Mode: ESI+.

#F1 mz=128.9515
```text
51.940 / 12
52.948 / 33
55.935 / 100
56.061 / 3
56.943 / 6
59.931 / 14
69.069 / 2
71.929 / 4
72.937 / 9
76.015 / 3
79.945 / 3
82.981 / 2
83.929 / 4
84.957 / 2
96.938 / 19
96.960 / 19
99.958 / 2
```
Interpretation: Reads as inorganic or metal-containing ion.

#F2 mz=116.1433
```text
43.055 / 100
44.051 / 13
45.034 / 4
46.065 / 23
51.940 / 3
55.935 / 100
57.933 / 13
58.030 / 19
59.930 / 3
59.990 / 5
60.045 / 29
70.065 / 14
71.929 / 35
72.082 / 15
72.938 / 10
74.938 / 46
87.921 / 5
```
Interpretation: Likely formula C7H17N ([M+H]+, ion C7H18N+). Much of the strong signal is not assigned to this ion.

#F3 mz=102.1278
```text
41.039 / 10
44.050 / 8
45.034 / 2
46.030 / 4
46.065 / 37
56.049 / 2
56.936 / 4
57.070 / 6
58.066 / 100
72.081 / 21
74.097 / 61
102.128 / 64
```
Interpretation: [M+H]+ of C6H15N, probably Triethylamine, CCN(CC)CC. Likely class: Organonitrogen compounds.
Candidates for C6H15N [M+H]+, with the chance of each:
- Triethylamine, CCN(CC)CC (80%)
- not listed (20%)
Assigned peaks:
- 41.039 C3H5+ (C3H11N lost)
- 44.050 C2H6N+ (C4H10 lost)
- 46.065 C2H8N+ (C4H8 lost)
- 57.070 C4H9+ (C2H7N lost)
- 58.066 C3H8N+ (C3H8 lost)
- 72.081 C4H10N+ (C2H6 lost)
- 74.097 C4H12N+ (C2H4 lost)
- 102.128 C6H16N+ (precursor)

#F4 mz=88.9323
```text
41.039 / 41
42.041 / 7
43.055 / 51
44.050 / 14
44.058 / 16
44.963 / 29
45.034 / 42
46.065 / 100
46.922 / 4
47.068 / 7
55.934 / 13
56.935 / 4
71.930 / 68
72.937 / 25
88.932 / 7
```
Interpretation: Probably not a sample metabolite as such: iron adduct ion, FeHO2+.

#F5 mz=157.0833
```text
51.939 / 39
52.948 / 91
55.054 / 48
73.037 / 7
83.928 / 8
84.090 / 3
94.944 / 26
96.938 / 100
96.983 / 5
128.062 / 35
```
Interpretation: Reads as inorganic or metal-containing ion.

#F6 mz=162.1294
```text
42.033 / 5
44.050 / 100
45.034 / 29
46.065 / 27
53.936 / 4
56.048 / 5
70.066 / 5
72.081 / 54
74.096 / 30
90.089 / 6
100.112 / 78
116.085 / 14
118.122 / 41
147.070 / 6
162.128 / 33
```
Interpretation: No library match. Formula: undetermined. Fragments with one fitting formula: 100.112 C6H14N+, 74.096 C4H12N+, 72.081 C4H10N+, 46.065 C2H8N+, 44.050 C2H6N+.

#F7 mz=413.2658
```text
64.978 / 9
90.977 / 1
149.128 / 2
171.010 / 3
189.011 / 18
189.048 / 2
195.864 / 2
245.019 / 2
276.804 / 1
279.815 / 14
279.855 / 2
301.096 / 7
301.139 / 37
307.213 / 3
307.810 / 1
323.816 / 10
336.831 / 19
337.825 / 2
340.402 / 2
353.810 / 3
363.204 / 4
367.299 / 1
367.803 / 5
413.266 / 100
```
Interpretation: [M+Na]+ of C24H38O4; a weak lead is Diisooctyl phthalate, CC(C)CCCCCOC(=O)c1ccccc1C(=O)OCCCCCC(C)C or something close to it.

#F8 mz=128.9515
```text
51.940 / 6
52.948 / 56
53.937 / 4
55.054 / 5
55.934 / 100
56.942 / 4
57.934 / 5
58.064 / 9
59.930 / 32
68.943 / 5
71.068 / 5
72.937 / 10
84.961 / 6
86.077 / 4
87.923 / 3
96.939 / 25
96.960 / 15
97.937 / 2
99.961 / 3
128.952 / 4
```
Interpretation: Reads as inorganic or metal-containing ion.

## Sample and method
Organism: Homo sapiens
Acquired on: 6545 Q-TOF LC/MS
Project: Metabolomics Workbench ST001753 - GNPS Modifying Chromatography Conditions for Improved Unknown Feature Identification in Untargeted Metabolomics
